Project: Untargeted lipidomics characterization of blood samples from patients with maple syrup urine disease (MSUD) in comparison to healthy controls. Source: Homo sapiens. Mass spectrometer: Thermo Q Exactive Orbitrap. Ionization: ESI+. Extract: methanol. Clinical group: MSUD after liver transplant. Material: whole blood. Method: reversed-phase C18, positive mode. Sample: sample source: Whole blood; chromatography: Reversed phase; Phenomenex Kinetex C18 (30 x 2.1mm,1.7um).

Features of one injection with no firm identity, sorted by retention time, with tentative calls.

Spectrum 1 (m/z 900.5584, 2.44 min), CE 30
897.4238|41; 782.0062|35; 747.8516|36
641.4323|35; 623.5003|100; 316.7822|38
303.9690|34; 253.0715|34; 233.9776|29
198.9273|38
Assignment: Tentative composition C47H83NO13P+. (p = 0.60).
Peak formulas, by exact mass: 198.9273 C2O9P+; 253.0715 C12H13O6+

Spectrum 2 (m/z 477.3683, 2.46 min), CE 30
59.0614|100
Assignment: Tentative formulas, best first: C28H49N2O4+, score 0.63. Top candidate: [M+H]+ of C28H48N2O4.

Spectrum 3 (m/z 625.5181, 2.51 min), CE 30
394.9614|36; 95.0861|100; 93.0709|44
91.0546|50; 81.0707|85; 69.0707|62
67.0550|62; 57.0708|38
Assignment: Tentative composition C41H69O4+.
Peak formulas, by exact mass: 57.0708 C4H9+; 67.0550 C5H7+; 69.0707 C5H9+; 81.0707 C6H9+; 91.0546 C7H7+; 93.0709 C7H9+; 95.0861 C7H11+
